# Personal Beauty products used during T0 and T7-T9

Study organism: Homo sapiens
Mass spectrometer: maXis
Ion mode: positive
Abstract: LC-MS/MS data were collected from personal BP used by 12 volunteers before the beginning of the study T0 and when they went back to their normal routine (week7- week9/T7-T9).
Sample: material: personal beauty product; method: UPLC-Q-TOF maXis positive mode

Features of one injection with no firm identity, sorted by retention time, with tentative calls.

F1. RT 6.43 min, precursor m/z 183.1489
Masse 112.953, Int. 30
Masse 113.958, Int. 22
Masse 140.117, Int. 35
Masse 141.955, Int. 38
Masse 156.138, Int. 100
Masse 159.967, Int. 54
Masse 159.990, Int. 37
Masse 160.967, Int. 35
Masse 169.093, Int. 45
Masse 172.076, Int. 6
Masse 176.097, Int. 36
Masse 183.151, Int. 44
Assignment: Tentative composition C10H19N2O+. This spectrum alone may not be enough to confirm it. Some main peaks are unassigned, so the spectrum may be mixed.

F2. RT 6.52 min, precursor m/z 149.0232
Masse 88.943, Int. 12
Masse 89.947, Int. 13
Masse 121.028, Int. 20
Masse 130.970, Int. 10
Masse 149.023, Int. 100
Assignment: Composition C8H5O3+; not identified further.

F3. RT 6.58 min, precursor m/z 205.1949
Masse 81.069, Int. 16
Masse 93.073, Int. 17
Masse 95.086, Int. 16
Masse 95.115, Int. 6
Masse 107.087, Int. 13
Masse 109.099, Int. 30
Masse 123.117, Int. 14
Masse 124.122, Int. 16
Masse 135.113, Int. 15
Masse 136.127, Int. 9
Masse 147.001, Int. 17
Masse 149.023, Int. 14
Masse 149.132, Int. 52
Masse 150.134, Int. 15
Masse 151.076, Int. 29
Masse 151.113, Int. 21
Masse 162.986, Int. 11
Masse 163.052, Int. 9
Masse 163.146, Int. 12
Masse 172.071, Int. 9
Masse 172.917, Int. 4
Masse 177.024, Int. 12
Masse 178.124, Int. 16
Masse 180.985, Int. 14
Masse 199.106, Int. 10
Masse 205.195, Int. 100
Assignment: Composition C15H25+; not identified further.

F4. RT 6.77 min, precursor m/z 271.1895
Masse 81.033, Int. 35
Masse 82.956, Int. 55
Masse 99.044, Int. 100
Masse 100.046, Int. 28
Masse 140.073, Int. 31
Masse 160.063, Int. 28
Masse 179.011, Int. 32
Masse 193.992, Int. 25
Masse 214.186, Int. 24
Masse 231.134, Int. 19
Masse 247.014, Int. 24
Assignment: Tentative composition C15H27O4+. A better scan would help confirm this. Some main peaks are unassigned, so the spectrum may be mixed.

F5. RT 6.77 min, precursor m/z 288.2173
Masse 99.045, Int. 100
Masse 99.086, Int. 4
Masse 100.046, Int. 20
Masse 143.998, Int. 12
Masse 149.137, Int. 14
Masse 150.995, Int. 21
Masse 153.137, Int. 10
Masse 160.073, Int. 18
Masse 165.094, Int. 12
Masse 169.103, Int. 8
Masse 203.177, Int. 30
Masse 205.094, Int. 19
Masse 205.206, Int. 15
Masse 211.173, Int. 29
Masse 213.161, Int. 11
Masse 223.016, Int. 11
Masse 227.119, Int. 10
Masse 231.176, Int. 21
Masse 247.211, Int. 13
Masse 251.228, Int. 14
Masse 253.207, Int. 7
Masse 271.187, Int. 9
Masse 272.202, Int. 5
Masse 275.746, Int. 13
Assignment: Tentative composition C15H30NO4+. Some main peaks are unassigned, so the spectrum may be mixed.

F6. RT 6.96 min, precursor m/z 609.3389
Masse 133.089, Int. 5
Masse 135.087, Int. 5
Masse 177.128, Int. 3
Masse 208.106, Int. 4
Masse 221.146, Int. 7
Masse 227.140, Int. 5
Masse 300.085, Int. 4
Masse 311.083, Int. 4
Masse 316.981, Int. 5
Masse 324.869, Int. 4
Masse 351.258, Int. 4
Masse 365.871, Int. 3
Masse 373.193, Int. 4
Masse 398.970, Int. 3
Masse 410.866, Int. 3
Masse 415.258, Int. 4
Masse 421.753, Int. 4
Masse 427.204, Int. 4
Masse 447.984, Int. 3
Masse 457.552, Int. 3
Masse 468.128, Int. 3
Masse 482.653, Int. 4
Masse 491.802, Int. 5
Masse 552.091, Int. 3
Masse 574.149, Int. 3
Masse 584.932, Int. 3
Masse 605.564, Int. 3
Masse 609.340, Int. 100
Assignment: Tentative composition C34H50NaO8+. Another ion of the same compound would help confirm this.

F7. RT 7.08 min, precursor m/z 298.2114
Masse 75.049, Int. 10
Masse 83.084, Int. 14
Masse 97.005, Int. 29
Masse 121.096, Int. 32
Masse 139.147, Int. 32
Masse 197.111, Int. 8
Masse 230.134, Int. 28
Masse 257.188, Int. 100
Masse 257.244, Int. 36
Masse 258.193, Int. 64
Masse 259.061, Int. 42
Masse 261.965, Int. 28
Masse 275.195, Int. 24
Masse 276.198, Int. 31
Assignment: Fragments with one fitting formula: 139.147 C10H19+, 121.096 C4H13N2O2+, 83.084 C6H11+.

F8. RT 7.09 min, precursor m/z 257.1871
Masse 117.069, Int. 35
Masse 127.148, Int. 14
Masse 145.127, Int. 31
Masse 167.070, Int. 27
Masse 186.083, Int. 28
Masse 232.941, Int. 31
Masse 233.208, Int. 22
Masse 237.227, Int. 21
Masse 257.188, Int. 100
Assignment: Tentative composition C16H26NaO+. Another ion of the same compound would help confirm this.
